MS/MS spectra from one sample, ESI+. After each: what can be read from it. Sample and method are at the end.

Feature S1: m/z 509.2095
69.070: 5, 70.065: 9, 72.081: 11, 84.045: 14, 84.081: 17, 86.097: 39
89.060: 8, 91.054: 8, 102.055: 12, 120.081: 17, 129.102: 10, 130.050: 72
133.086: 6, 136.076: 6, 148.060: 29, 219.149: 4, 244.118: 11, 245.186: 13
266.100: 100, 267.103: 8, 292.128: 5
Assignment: Small ions: 148.060 C5H10NO4+, 136.076 C8H10NO+, 130.050 C5H8NO3+, 129.102 C6H13N2O+, 120.081 C8H10N+, 102.055 C4H8NO2+, 91.054 C7H7+, 89.060 C4H9O2+, 86.097 C5H12N+, 84.081 C5H10N+, 84.045 C4H6NO+, 72.081 C4H10N+, 70.065 C4H8N+. Commonly read as 120.081 (phenylalanine immonium), 86.097 (leucine or isoleucine immonium), 84.081 (lysine or pipecolate immonium), though other structures fit. Formula candidates: C28H33N2O5S+ (score 0.34, explains 100%). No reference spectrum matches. RT 2.2 min.

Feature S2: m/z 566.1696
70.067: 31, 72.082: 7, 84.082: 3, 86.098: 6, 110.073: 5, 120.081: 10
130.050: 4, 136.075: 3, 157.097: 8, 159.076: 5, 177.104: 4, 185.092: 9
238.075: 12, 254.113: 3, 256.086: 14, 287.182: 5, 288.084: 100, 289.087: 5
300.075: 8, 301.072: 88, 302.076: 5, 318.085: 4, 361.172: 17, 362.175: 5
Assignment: Small ions: 159.076 C6H11N2O3+, 157.097 C7H13N2O2+, 120.081 C8H10N+. No confident formula. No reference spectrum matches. RT 2.2 min.

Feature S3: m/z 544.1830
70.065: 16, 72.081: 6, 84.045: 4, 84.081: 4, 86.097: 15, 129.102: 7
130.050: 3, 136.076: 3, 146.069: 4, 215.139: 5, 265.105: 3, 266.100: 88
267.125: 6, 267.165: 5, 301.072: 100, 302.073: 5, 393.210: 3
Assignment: Small ions: 129.102 C6H13N2O+, 86.097 C5H12N+, 72.081 C4H10N+, 70.065 C4H8N+. Commonly read as 70.065 (proline immonium), though other structures fit. No confident formula. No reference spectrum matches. RT 2.2 min.

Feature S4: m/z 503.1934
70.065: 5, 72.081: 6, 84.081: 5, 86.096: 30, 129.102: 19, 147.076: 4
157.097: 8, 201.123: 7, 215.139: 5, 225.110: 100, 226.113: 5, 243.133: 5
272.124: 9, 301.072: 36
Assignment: Small ions: 157.097 C7H13N2O2+, 129.102 C6H13N2O+, 86.096 C5H12N+, 72.081 C4H10N+, 70.065 C4H8N+. Commonly read as 86.096 (leucine or isoleucine immonium), though other structures fit. No confident formula. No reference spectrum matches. RT 2.2 min.

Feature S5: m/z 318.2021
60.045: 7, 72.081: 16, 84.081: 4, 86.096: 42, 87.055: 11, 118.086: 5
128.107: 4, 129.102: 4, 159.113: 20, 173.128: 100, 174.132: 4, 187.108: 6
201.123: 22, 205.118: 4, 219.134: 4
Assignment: Tentatively Ser-Val-Leu, CC(C)CC(NC(=O)C(NC(=O)C(N)CO)C(C)C)C(=O)O or a related isomer (C14H27N3O5, [M+H]+). Class: Carboxylic acids and derivatives. RT 2.3 min.
Fragment ions: 205.118 C8H17N2O4+ loss of C6H11NO; 201.123 C9H17N2O3+ loss of C5H11NO2; 187.108 C8H15N2O3+ loss of C6H13NO2; 173.128 C8H17N2O2+ loss of C6H11NO3; 159.113 C7H15N2O2+ loss of C7H13NO3; 128.107 C7H14NO+ loss of C7H14N2O4; 118.086 C5H12NO2+; 87.055 C3H7N2O+; 86.096 C5H12N+; 84.081 C5H10N+; 72.081 C4H10N+; 60.045 C2H6NO+
Chance of each structure for C14H27N3O5 [M+H]+: Ser-Val-Ile, CCC(C)C(NC(=O)C(NC(=O)C(N)CO)C(C)C)C(=O)O 20%; Ser-Val-Leu, CC(C)CC(NC(=O)C(NC(=O)C(N)CO)C(C)C)C(=O)O 15%; Ser-Leu-Val, CC(C)CC(NC(=O)C(N)CO)C(=O)NC(C(=O)O)C(C)C 7%; not listed 58%

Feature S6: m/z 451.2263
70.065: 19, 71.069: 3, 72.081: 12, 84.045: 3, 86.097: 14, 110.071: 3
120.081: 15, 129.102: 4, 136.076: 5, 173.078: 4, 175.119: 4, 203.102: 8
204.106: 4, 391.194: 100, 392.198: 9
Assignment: Small ions: 120.081 C8H10N+, 86.097 C5H12N+, 72.081 C4H10N+, 70.065 C4H8N+. Commonly read as 70.065 (proline immonium), though other structures fit. No confident formula. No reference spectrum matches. RT 2.3 min.

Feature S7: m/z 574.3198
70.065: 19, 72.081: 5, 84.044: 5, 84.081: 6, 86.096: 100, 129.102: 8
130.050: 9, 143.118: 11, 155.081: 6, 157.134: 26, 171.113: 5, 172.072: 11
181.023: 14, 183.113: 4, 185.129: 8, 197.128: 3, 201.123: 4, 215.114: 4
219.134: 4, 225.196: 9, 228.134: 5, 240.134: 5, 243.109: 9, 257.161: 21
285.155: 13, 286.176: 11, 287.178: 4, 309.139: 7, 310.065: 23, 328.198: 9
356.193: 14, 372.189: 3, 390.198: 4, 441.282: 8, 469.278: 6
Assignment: C24H44N7O9+; most likely C24H43N7O9 as [M+H]+. No structure assigned. RT 2.3 min.
Fragment ions: 469.278 C21H37N6O6+ loss of C3H7NO3; 257.161 C11H21N4O3+; 243.109 C9H15N4O4+; 240.134 C11H18N3O3+; 228.134 C10H18N3O3+; 225.196 C13H25N2O+; 215.114 C8H15N4O3+; 201.123 C9H17N2O3+; 185.129 C9H17N2O2+; 181.023 C7H5N2O4+; 172.072 C6H10N3O3+; 171.113 C8H15N2O2+; 157.134 C8H17N2O+; 155.081 C7H11N2O2+; 143.118 C7H15N2O+; 130.050 C5H8NO3+; 129.102 C6H13N2O+; 86.096 C5H12N+; 84.081 C5H10N+; 84.044 C4H6NO+; 72.081 C4H10N+; 70.065 C4H8N+

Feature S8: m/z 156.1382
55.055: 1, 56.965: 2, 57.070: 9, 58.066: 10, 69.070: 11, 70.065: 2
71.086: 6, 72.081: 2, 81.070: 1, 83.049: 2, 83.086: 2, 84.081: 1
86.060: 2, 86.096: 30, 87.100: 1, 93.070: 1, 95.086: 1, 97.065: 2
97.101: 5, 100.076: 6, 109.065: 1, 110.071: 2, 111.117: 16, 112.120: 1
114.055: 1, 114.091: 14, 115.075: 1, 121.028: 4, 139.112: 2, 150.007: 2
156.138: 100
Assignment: Likely the lipid FA 9:1 amide (C9H17NO, [M+H]+). RT 2.3 min.
Fragment ions: 156.138 C9H18NO+ precursor; 139.112 C9H15O+ loss of NH3; 114.091 C6H12NO+ loss of C3H6; 111.117 C8H15+ loss of CH3NO; 100.076 C5H10NO+ loss of C4H8; 97.101 C7H13+ loss of C2H5NO; 97.065 C6H9O+ loss of C3H9N; 95.086 C7H11+ loss of C2H7NO; 86.096 C5H12N+ loss of C4H6O; 86.060 C4H8NO+ loss of C5H10; 83.086 C6H11+ loss of C3H7NO; 83.049 C5H7O+ loss of C4H11N; 72.081 C4H10N+ loss of C5H8O; 71.086 C5H11+ loss of C4H7NO; 70.065 C4H8N+ loss of C5H10O; 69.070 C5H9+ loss of C4H9NO; 58.066 C3H8N+ loss of C6H10O; 57.070 C4H9+ loss of C5H9NO; 55.055 C4H7+ loss of C5H11NO

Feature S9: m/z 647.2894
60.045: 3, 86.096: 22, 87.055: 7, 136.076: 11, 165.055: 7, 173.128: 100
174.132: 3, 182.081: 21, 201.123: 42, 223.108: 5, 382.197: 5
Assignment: Small ions: 173.128 C8H17N2O2+, 136.076 C8H10NO+, 87.055 C3H7N2O+, 86.096 C5H12N+. Commonly read as 86.096 (leucine or isoleucine immonium), though other structures fit. No confident formula. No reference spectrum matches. RT 2.3 min.

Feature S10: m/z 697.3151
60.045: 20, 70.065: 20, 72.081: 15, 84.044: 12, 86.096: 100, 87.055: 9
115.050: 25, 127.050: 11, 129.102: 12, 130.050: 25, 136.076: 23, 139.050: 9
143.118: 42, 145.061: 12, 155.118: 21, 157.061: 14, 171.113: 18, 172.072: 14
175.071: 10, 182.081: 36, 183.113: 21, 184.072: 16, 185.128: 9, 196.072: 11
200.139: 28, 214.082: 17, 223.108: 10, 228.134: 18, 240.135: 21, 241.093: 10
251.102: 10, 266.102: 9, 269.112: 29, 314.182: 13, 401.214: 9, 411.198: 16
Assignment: Small ions: 171.113 C8H15N2O2+, 157.061 C6H9N2O3+, 145.061 C5H9N2O3+, 143.118 C7H15N2O+, 139.050 C6H7N2O2+, 136.076 C8H10NO+, 130.050 C5H8NO3+, 129.102 C6H13N2O+, 127.050 C5H7N2O2+, 115.050 C4H7N2O2+, 87.055 C3H7N2O+, 86.096 C5H12N+, 84.044 C4H6NO+, 72.081 C4H10N+, 70.065 C4H8N+, 60.045 C2H6NO+. Commonly read as 136.076 (tyrosine immonium), 70.065 (proline immonium), though other structures fit. No confident formula. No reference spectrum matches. RT 2.3 min.

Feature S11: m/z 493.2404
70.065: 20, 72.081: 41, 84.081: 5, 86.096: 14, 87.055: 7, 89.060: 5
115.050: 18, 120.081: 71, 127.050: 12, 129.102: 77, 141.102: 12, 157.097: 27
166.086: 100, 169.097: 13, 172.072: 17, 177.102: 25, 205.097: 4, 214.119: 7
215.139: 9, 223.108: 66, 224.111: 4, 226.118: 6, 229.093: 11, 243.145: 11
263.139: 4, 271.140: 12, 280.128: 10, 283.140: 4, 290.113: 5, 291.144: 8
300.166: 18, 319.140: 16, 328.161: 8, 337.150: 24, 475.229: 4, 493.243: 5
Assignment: Tentative composition C22H33N6O7+. RT 2.4 min.
Fragment ions: 493.243 C22H33N6O7+ precursor; 475.229 C22H31N6O6+ loss of H2O; 337.150 C15H21N4O5+ loss of C7H12N2O2; 328.161 C13H22N5O5+ loss of C9H11NO2; 319.140 C15H19N4O4+ loss of C7H14N2O3; 300.166 C12H22N5O4+ loss of C10H11NO3; 290.113 C14H16N3O4+; 280.128 C13H18N3O4+; 271.140 C11H19N4O4+; 243.145 C10H19N4O3+; 229.093 C8H13N4O4+; 226.118 C10H16N3O3+; 223.108 C11H15N2O3+; 215.139 C10H19N2O3+; 214.119 C9H16N3O3+; 205.097 C11H13N2O2+; 177.102 C10H13N2O+; 172.072 C6H10N3O3+; 169.097 C8H13N2O2+; 166.086 C9H12NO2+; 157.097 C7H13N2O2+; 141.102 C7H13N2O+; 129.102 C6H13N2O+; 127.050 C5H7N2O2+; 120.081 C8H10N+; 115.050 C4H7N2O2+; 89.060 C4H9O2+; 87.055 C3H7N2O+; 86.096 C5H12N+; 84.081 C5H10N+; 72.081 C4H10N+; 70.065 C4H8N+

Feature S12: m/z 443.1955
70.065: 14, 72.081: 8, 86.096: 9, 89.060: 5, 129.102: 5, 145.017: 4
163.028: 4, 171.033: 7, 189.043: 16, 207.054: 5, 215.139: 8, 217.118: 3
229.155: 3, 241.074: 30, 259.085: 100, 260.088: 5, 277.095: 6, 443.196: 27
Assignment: Small ions: 86.096 C5H12N+, 72.081 C4H10N+, 70.065 C4H8N+. Formula candidates: C19H31N4O6S+ (score 0.15, explains 100%). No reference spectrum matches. RT 2.4 min.

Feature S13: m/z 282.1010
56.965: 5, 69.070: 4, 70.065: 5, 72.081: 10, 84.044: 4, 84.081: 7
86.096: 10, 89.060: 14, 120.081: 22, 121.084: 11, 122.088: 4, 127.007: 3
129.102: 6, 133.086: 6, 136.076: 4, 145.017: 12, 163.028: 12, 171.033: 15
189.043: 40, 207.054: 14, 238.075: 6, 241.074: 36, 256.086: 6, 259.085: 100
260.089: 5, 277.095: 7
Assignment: Reads as metal adduct ion. RT 2.4 min.

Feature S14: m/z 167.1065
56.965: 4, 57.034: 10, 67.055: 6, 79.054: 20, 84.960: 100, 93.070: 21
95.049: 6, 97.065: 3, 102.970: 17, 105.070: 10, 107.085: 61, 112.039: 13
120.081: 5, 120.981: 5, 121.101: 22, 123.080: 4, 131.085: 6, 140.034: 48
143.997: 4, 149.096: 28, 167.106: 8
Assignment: Ion formula C10H15O2+; adduct and structure open. Much of the strong signal is not assigned to this ion. RT 2.5 min.

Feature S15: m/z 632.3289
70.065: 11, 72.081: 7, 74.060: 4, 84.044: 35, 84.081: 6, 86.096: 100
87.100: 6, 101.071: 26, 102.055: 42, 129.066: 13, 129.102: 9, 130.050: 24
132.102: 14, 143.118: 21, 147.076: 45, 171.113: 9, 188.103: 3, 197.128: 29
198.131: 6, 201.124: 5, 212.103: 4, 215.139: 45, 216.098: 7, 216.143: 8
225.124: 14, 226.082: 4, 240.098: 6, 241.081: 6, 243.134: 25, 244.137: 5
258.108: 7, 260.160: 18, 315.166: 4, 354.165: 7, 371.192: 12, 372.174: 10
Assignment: Small ions: 147.076 C5H11N2O3+, 143.118 C7H15N2O+, 132.102 C6H14NO2+, 130.050 C5H8NO3+, 129.102 C6H13N2O+, 129.066 C5H9N2O2+, 102.055 C4H8NO2+, 101.071 C4H9N2O+, 86.096 C5H12N+, 84.081 C5H10N+, 84.044 C4H6NO+, 72.081 C4H10N+, 70.065 C4H8N+. Commonly read as 86.096 (leucine or isoleucine immonium), 84.044 (glutamate or glutamine fragment), though other structures fit. No confident formula. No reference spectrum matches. RT 2.5 min.

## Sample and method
Organism or sample type: Homo sapiens
Mass spectrometer: Q Exactive
Study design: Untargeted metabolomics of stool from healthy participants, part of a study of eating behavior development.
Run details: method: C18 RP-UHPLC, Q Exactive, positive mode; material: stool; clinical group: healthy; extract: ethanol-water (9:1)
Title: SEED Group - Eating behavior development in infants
